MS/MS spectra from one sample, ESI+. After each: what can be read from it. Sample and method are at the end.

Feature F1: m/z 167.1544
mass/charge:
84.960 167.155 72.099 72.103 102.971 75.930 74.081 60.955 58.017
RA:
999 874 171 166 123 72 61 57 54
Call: Ion formula probably C10H19N2+. Much of the strong signal is not assigned to this ion. tR 62 s.

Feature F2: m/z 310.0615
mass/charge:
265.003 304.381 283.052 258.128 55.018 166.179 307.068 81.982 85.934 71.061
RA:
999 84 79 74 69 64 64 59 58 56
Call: Precursor loses C2H7N to 265.003. By mass alone: 55.018 C3H3O+. tR 65 s.

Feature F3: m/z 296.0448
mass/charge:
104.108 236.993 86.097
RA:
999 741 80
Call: By mass alone: 86.097 C5H12N+. tR 66 s.

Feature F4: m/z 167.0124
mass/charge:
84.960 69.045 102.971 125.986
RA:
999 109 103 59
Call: Likely inorganic or metal-containing ion. tR 67 s.

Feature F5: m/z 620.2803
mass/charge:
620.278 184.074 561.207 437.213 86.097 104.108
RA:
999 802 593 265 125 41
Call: Precursor loses C3H9N to 561.207. By mass alone: 104.108 C5H14NO+, 86.097 C5H12N+. tR 68 s.

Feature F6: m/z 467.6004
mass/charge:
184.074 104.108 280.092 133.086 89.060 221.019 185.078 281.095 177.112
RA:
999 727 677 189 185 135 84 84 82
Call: By mass alone: 133.086 C6H13O3+, 104.108 C5H14NO+, 89.060 C4H9O2+. tR 74 s.

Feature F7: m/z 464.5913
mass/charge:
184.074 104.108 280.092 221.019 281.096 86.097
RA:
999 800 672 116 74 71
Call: By mass alone: 104.108 C5H14NO+, 86.097 C5H12N+. tR 76 s.

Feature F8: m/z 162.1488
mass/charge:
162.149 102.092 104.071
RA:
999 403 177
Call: Fragments: 104.071 C4H10NO2+, 102.092 C5H12NO+. C8H20NO2+; most likely C8H19NO2 as [M+H]+. No structure assigned. tR 78 s.

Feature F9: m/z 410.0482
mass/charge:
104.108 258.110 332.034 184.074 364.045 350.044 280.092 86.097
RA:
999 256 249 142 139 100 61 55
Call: Precursor loses CH2O2 to 364.045. By mass alone: 104.108 C5H14NO+, 86.097 C5H12N+. tR 79 s.

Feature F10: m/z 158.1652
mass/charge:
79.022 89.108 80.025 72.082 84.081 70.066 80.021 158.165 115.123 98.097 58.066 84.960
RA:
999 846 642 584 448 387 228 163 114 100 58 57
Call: Assigned ions: 89.108 C4H13N2+, 84.081 C5H10N+, 72.082 C4H10N+. C8H20N3+; most likely C8H19N3 as [M+H]+. No structure assigned. Class: Organonitrogen compounds. tR 80 s.
Possible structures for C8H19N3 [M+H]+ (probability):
NCC=CCNCCCCN (in silico) (0.15)
CNCCCNCC=CCN (in silico) (0.03)
not listed (0.82)

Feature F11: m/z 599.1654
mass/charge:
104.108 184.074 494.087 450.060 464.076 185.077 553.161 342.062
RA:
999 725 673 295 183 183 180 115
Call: Candidate ion formulas, none certain: C32H27N2O10+, score 0.35. Precursor loses CH2O2 to 553.161. By mass alone: 104.108 C5H14NO+. tR 80 s.

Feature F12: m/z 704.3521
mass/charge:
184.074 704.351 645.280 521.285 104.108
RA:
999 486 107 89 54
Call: Precursor loses C3H9N to 645.280. By mass alone: 104.108 C5H14NO+. tR 82 s.

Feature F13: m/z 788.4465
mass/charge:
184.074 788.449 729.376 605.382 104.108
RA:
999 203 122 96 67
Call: Precursor loses C3H9N to 729.376. By mass alone: 104.108 C5H14NO+. tR 86 s.

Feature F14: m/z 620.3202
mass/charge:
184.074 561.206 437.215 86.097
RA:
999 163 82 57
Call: Candidate ion formulas, none certain: C29H51NO11P+, score 0.40; C34H47NNaO8+, score 0.26. By mass alone: 86.097 C5H12N+. tR 87 s.

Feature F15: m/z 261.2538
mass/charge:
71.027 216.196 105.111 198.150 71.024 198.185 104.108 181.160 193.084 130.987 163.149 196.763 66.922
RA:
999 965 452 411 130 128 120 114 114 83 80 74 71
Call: Precursor loses C2H7N to 216.196. tR 90 s.

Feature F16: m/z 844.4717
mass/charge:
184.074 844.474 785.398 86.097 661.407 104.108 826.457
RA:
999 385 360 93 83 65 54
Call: Precursor loses C3H9N to 785.398. By mass alone: 104.108 C5H14NO+, 86.097 C5H12N+. tR 91 s.

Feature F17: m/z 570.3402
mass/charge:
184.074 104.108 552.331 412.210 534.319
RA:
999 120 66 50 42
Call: Fragments: 552.331 C26H51NO9P+, 534.319 C26H49NO8P+, 412.210 C17H35NO8P+, 104.108 C5H14NO+. A weak lead: LPC 18:1;O3, C26H52NO10P, [M+H]+. tR 91 s.

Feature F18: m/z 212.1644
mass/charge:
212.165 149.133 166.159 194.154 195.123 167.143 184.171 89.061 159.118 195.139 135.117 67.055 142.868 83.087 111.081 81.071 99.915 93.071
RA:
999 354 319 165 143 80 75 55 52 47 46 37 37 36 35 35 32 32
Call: Ion formula probably C12H22NO2+. The call may need more than this one scan. tR 92 s.

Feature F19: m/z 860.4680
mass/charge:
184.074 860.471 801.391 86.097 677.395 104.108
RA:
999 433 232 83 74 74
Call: By mass alone: 104.108 C5H14NO+, 86.097 C5H12N+. tR 92 s.

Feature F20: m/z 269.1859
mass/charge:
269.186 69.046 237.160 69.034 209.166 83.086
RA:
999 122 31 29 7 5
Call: Fragments: 237.160 C13H21N2O2+, 209.166 C12H21N2O+, 69.046 C3H5N2+, 69.034 C4H5O+. Ion formula probably C14H25N2O3+. tR 94 s.

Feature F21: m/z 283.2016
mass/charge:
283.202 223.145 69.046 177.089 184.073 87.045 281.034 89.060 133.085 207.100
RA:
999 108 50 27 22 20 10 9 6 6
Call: By mass alone: 89.060 C4H9O2+, 87.045 C4H7O2+. tR 95 s.

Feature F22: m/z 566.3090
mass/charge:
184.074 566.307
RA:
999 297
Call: Candidate ion formulas, none certain: C31H45NNaO7+, score 0.24. tR 98 s.

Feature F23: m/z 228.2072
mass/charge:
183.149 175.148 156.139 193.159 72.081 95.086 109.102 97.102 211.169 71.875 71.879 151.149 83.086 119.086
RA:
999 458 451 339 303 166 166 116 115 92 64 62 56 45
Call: Ion formula probably C12H26N3O+. This scan alone may not settle the call. tR 106 s.

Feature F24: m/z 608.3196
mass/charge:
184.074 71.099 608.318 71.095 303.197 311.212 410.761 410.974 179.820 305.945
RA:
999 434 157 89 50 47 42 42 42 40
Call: Ion formula probably C28H51NO11P+. tR 108 s.
Possible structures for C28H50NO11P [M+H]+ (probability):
2-(prostaglandin G2)-glycero-3-phosphocholine, CCCCCC(C=CC1C2CC(OO2)C1CC=CCCCC(=O)OC(CO)COP(=O)([O-])OCC[N+](C)(C)C)OO (0.39)
not listed (0.61)

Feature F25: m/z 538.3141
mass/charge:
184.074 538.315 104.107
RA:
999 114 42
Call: Candidate ion formulas, none certain: C25H49NO9P+, score 0.71; C30H45NNaO6+, score 0.08. The first would be C25H48NO9P as [M+H]+. tR 111 s.

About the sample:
Instrument: Q Exactive
This injection: material: lipid standard mix; run type: standard
Study: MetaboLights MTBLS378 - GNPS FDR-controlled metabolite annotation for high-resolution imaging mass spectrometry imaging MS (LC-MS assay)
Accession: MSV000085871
